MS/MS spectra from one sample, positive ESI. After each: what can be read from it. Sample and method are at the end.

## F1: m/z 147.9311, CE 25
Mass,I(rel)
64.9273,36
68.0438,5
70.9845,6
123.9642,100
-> Reads as inorganic or metal-containing ion. Elutes at 31.6 min.

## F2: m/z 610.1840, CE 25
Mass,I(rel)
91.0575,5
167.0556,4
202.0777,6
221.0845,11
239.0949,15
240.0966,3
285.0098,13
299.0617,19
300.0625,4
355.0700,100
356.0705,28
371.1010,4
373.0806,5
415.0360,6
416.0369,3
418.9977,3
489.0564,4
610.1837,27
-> Reads as siloxane background ion. Elutes at 32.5 min.

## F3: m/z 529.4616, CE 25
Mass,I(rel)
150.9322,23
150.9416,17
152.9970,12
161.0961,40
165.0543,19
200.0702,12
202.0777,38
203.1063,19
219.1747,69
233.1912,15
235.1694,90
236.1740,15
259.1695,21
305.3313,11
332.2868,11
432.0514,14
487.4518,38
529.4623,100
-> Losses from the precursor: C2H2O to 487.4518. Tentative formulas, best first: C35H61O3+ (59% of fragment height). If right, neutral C35H60O3, [M+H]+. If C35H61O3+: assigned ions: 487.4518 C33H59O2+, 259.1695 C17H23O2+, 235.1694 C15H23O2+, 219.1747 C15H23O+, 203.1063 C13H15O2+, 165.0543 C9H9O3+, 161.0961 C11H13O+. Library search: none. Elutes at 33.3 min.

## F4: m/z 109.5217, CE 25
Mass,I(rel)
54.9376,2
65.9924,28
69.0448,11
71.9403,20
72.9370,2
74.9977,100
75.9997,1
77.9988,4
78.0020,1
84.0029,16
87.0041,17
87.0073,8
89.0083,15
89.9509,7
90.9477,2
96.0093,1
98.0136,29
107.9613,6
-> Formula: undetermined. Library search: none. Elutes at 35.1 min.

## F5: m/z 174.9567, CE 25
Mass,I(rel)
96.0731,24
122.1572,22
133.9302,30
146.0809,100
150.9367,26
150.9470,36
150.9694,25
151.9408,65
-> Reads as inorganic or metal-containing ion. Elutes at 35.1 min.

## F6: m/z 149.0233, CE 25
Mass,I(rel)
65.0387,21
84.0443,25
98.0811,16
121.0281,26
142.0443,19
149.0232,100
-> Composition C8H5O3+; not identified further. The spectrum may be mixed. Elutes at 35.3 min.

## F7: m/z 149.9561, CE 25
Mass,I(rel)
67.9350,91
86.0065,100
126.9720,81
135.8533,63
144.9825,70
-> Reads as inorganic or metal-containing ion. The spectrum may be mixed. Elutes at 35.4 min.

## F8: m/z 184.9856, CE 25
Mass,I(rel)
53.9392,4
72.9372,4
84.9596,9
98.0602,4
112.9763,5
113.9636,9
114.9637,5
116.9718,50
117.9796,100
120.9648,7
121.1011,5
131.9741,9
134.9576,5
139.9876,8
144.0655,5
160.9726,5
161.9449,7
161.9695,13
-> Reads as inorganic or metal-containing ion. The spectrum may be mixed. Elutes at 37.2 min.

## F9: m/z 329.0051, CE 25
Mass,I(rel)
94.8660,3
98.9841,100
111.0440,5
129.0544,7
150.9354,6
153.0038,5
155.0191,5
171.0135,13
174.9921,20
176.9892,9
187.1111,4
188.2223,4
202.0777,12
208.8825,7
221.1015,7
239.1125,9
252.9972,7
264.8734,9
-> Tentative composition C9H19Cl3O4P+. The selected precursor is its M+2 isotope peak. Elutes at 37.9 min.

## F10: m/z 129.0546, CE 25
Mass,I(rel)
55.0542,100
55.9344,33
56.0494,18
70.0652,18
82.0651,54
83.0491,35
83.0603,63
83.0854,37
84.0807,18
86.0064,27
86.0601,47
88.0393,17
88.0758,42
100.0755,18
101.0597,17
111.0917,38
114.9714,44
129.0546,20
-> Losses from the precursor: CH2O2 to 83.0491, C2H2O3 to 55.0542. Fragments with one fitting formula: 101.0597 C5H9O2+, 88.0393 C3H6NO2+, 83.0603 C4H7N2+, 83.0491 C5H7O+, 56.0494 C3H6N+, 55.0542 C4H7+. Formula: undetermined. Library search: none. The spectrum may be mixed. Elutes at 38.2 min.

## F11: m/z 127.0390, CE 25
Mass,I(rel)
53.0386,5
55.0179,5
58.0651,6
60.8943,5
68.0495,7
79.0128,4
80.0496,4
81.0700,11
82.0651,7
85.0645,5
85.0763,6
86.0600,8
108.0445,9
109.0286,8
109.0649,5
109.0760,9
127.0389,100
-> Tentative composition C6H7O3+. This spectrum alone may not be enough to confirm it. The spectrum may be mixed. Elutes at 38.6 min.

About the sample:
Organism or sample type: Homo sapiens
Acquired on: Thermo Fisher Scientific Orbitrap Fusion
Sample: extract: methanol; material: breast milk; clinical group: maternal vitamin D sufficient (25-D >45 ng/mL); chromatography: Reversed phase; Phenomenex Luna C18 (100 mm x 1 mm, 3-micron, 100 angstrom Pore); vitamin d status: High
Dataset: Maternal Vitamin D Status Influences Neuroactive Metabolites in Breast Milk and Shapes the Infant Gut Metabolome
